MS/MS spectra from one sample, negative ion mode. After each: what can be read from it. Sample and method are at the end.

Scan(spectrum_id=1, precursor=477.1049, collision_energy=27.5, moz=[59.0127,71.0127,73.0283,83.0128,85.0285,101.0235,113.0234,125.0237,145.0288,151.0031,161.0450,168.0059,169.0138,178.9985,199.0394,203.0348,215.0351,231.0299,242.0220,243.0300,257.0461,259.0252,270.0172,271.0249,285.0406,287.0206,299.0206,314.0430,315.0157,315.0508,316.0227,330.0387,331.0453,331.1772,332.0490,477.1062], intensity=[81,103,43,31,56,86,43,332,33,73,79,61,513,51,34,43,40,34,44,199,39,96,53,269,107,197,36,178,349,44,146,460,405,85,47,999], ann=["","","","","","","","C6H5O3-","C9H5O2-","","C6H9O5-","C7H4O5-•","C7H5O5-","","C12H7O3-","C11H7O4-","C12H7O4-","C12H7O5-","","C13H7O5-","C14H9O5-","C13H7O6-","","","C15H9O6- loss of C7H12O6","","","C16H10O7-•","","C16H11O7- loss of C6H10O5","C15H8O8-•","C16H10O8-•","C16H11O8- loss of C6H10O4","","","C22H21O12- precursor"])
Assignment: [M-H]- of C22H22O12; a weak lead is 3'-O-methyltricetin 3-O-rhamnopyranoside, COc1cc(-c2oc3cc(O)cc(O)c3c(=O)c2OC2OC(C)C(O)C(O)C2O)cc(O)c1O or something close to it.

Scan(spectrum_id=2, precursor=477.0684, collision_energy=27.5, moz=[59.0127,71.0124,88.9870,89.0231,107.0127,117.0336,123.0079,125.0237,137.0240,139.0030,145.0288,151.0032,161.0242,166.9982,168.0061,169.0136,177.0192,178.9984,193.0140,194.9933,205.0141,243.0301,270.9905,271.0239,283.0252,298.9828,299.0192,314.0074,317.0305,327.0158,343.0098,355.0094,373.0208,431.0627,459.0580,477.0664], intensity=[235,58,78,73,99,118,84,179,60,173,409,192,62,173,76,222,227,224,112,185,88,61,61,85,78,115,101,141,68,121,258,72,454,64,249,999], ann=["","","","","","","","C6H5O3-","C7H5O3-","","C9H5O2-","","C9H5O3-","","C7H4O5-•","C7H5O5-","C9H5O4-","","C9H5O5-","","","C13H7O5-","","","","","","","C15H9O8- loss of C6H8O5","","","","C17H9O10- loss of C4H8O3","C20H15O11- loss of CH2O2","C21H15O12- loss of H2O","C21H17O13- precursor"])
Assignment: Best ion formula, uncertain: C21H17O13-.

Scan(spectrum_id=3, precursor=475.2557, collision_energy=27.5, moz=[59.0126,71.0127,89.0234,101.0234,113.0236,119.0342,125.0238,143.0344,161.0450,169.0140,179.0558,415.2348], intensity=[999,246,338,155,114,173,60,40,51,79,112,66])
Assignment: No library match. Tentative formulas, best first: C24H35N4O6- (score 0.19, explains 91%).

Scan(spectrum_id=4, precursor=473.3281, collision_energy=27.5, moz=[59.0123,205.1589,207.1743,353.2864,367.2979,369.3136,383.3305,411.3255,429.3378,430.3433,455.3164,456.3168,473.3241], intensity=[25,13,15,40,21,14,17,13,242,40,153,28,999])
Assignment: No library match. Tentative formulas, best first: C29H45O5- (score 0.81, explains 37%). Top candidate: [M-H]- of C29H46O5. If C29H45O5-: assigned ions: 455.3164 C29H43O4-, 429.3378 C28H45O3-, 353.2864 C25H37O-. Losses from the precursor: CO2 to 429.3378.

Scan(spectrum_id=5, precursor=473.2406, collision_energy=27.5, moz=[59.0127,61.9872,71.0127,89.0235,101.0235,113.0237,249.1862,267.1974,268.2000,275.1662,293.1767,294.1787,311.1873,312.1909,353.1978,473.2352], intensity=[266,48,106,105,62,48,85,773,70,97,430,41,999,96,45,110], ann=["","","","","","C5H5O3-","C16H25O2-","C16H27O3-","","C17H23O3- loss of C6H14O7","C17H25O4- loss of C6H12O6","","C17H27O5- loss of C6H10O5","","C19H29O6- loss of C4H8O4","C23H37O10- precursor"])
Assignment: Ion C23H37O10-, likely [M-H]- of C23H38O10; structure open.

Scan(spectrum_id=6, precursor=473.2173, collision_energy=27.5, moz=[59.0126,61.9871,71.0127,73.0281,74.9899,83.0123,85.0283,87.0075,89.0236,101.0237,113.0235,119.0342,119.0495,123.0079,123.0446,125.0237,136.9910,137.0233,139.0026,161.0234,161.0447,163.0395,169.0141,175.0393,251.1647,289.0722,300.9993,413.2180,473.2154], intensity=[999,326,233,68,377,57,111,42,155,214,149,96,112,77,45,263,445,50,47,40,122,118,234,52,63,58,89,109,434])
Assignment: Composition C26H33O8-; not identified further.

Scan(spectrum_id=7, precursor=471.3490, collision_energy=27.5, moz=[57.0334,59.0126,83.0492,109.0651,125.0965,153.0917,191.1440,193.1227,273.2232,285.2232,341.2855,342.2888,351.2697,367.3013,368.3056,393.3167,409.3479,411.3277,412.3309,453.3370,471.3490], intensity=[45,19,48,6,37,6,46,17,22,6,34,7,14,83,18,13,14,40,6,10,999], ann=["","","","C7H9O-","C8H13O-","C9H13O2-","C13H19O-","C12H17O2-","C19H29O- loss of C11H18O3","C20H29O- loss of C10H18O3","C24H37O- loss of C6H10O3","","C25H35O- loss of C5H12O3","C26H39O- loss of C4H8O3","","C28H41O- loss of C2H6O3","C29H45O- loss of CH2O3","C28H43O2- loss of C2H4O2","","C30H45O3- loss of H2O","C30H47O4- precursor"])
Assignment: Best ion formula, uncertain: C30H47O4-.
Ranked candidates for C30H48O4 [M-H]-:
  10% Saikogenin A, CC1(C)CCC2(CO)C(=C3C=CC4C5(C)CCC(O)C(C)(CO)C5CCC4(C)C3(C)CC2O)C1
  90% other

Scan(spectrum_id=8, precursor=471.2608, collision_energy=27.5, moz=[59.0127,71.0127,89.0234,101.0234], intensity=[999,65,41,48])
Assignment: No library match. Tentative formulas, best first: C25H35N4O5- (score 0.18, explains 83%).

Scan(spectrum_id=9, precursor=469.3333, collision_energy=27.5, moz=[71.0492,405.3162,469.3332], intensity=[8,10,999], ann=["","C29H41O- loss of CH2O2 + H2O","C30H45O4- precursor"])
Assignment: Ion C30H45O4-, likely [M-H]- of C30H46O4; structure open. Likely class: Prenol lipids.
Ranked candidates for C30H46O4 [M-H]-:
  16% CC1(C)CC2=C3C=CC4C5(C)CCC(O)C(C)(C)C5CCC4(C)C3(C)CCC2(C(=O)O)CC1O
  84% other

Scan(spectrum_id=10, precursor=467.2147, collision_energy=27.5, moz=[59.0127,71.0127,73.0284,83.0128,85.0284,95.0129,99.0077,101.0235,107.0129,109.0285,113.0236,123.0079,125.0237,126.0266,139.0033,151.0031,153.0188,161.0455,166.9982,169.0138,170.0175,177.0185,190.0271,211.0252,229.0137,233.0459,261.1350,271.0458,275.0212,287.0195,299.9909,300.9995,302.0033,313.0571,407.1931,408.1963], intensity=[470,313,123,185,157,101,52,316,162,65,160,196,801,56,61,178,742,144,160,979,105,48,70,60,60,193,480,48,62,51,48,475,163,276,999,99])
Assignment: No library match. Tentative formulas, best first: C21H31N4O8- (score 0.09, explains 79%). Losses from the precursor: C2H4O2 to 407.1931.

Scan(spectrum_id=11, precursor=467.1685, collision_energy=27.5, moz=[57.0334,59.0126,71.0127,89.0233,99.0442,101.0235,123.0079,125.0237,145.0764,160.0637,161.0451,161.0715,166.9982,169.0139,175.0873,187.0880,189.0667,190.0700,201.1035,203.0824,203.1179,229.0987,300.9993,305.1149,306.1187,323.1255,324.1282,365.1353], intensity=[400,261,120,58,185,146,70,226,48,126,106,420,75,157,306,42,789,45,63,342,81,176,64,638,51,999,87,138], ann=["","","","","","","","C6H5O3-","C9H9N2-","C9H8N2O-•","C6H9O5-","C9H9N2O-","","C7H5O5-","C10H11N2O-","C11H11N2O-","C10H9N2O2-","","C12H13N2O-","C11H11N2O2-","","C13H13N2O2-","","C15H17N2O5- loss of C6H10O5","","C15H19N2O6- loss of C6H8O4","","C17H21N2O7- loss of C4H6O3"])
Assignment: Best ion formula, uncertain: C21H27N2O10-.

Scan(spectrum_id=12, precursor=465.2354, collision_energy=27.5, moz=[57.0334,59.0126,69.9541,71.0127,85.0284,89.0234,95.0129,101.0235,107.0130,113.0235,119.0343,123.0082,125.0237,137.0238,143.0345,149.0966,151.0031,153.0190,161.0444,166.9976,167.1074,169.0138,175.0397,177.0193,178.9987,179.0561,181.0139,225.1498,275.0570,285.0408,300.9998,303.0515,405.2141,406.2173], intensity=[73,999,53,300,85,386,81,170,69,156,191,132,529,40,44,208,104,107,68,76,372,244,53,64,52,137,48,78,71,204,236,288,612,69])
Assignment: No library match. Tentative formulas, best first: C22H33N4O7- (score 0.14, explains 81%). Losses from the precursor: C2H4O2 to 405.2141.

Scan(spectrum_id=13, precursor=465.1779, collision_energy=27.5, moz=[59.0126,61.9872,71.0127,73.0283,83.0127,83.0492,85.0286,95.0128,101.0235,107.0129,111.0079,113.0238,123.0081,123.0446,125.0238,136.9880,139.0032,140.0111,141.0188,151.0033,168.0060,169.0140,189.0192,217.0140,297.0616,300.9999,313.0575,341.0674,465.1775], intensity=[44,36,61,17,17,27,25,26,27,41,30,22,153,15,198,23,57,58,26,106,74,327,29,31,25,18,48,54,999], ann=["","","","","","","C4H5O2-","","C4H5O3-","","C5H3O3-","C5H5O3-","","C7H7O2-","C6H5O3-","","","C6H4O4-•","C6H5O4-","","C7H4O5-•","C7H5O5-","","","C13H13O8- loss of C10H16O2","","C13H13O9- loss of C10H16O","","C23H29O10- precursor"])
Assignment: Best ion formula, uncertain: C23H29O10-.

Scan(spectrum_id=14, precursor=465.1050, collision_energy=27.5, moz=[59.0127,65.0020,67.0178,71.0128,89.0234,95.0129,107.0130,111.0080,123.0080,125.0237,137.0239,139.0031,151.0034,151.0395,153.0184,166.9982,168.0060,169.0138,175.0399,177.0192,178.9978,199.0403,201.0190,214.9985,229.0142,241.0519,275.0207,285.0409,299.9914,300.9991,303.0517,303.1237,405.2156,438.0340,452.0315,465.1050], intensity=[194,85,105,96,70,264,158,60,342,999,56,279,113,98,73,256,68,729,112,165,94,58,69,58,69,65,105,418,64,611,341,78,63,100,110,541], ann=["","","","","","","","C5H3O3-","","C6H5O3-","C7H5O3-","","","C8H7O3-","","","","C7H5O5-","C10H7O3-","C9H5O4-","","C12H7O3-","","","","","C13H7O7- loss of C8H14O5","C15H9O6- loss of C6H12O6","","","C15H11O7- loss of C6H10O5","C17H19O5- loss of C4H2O7","","","","C21H21O12- precursor"])
Assignment: Likely Taxifolin-3-glucoside, O=C1c2c(O)cc(O)cc2OC(c2ccc(O)c(O)c2)C1OC1OC(CO)C(O)C(O)C1O or a close isomer (C21H22O12, [M-H]-).

Scan(spectrum_id=15, precursor=463.0897, collision_energy=27.5, moz=[59.0126,65.0022,83.0127,93.0339,107.0131,111.0078,123.0081,125.0237,139.0031,151.0031,169.0141,171.0445,178.9982,199.0399,203.0351,215.0347,217.0507,227.0355,242.0225,243.0303,255.0307,259.0255,270.0173,271.0256,272.0296,273.0405,283.0261,287.0205,299.0206,300.0251,300.9995,301.0361,316.0232,317.0305,363.1112,463.0897], intensity=[85,88,75,50,129,102,73,72,115,476,90,63,419,51,51,51,165,67,56,114,186,86,56,499,65,75,56,185,427,65,51,114,584,394,51,999], ann=["","","","C6H5O-","","","","C6H5O3-","","","C7H5O5-","C11H7O2-","","C12H7O3-","C11H7O4-","C12H7O4-","C12H9O4-","C13H7O4-","","C13H7O5-","","C13H7O6-","","","","C14H9O6- loss of C7H10O6","","","","","","C15H9O7- loss of C6H10O5","C15H8O8-•","C15H9O8- loss of C6H10O4","","C21H19O12- precursor"])
Assignment: [M-H]- of C21H20O12; a weak lead is Myricitrin, CC1OC(Oc2c(-c3cc(O)c(O)c(O)c3)oc3cc(O)cc(O)c3c2=O)C(O)C(O)C1O or something close to it.
Ranked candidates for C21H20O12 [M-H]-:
  14% Myricitrin, CC1OC(Oc2c(-c3cc(O)c(O)c(O)c3)oc3cc(O)cc(O)c3c2=O)C(O)C(O)C1O
  86% other

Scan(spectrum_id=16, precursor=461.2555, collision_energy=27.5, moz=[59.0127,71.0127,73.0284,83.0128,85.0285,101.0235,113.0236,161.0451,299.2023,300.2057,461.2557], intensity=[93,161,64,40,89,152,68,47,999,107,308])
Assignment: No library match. Tentative formulas, best first: C27H33N4O3- (score 0.21, explains 87%). Losses from the precursor: C6H10O5 to 299.2023.

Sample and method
Species named by the depositors: Vernicia fordii
Instrument: Q Exactive
Title: Reference metabolome of Vernicia fordii, several tissues, redundant spectra removed
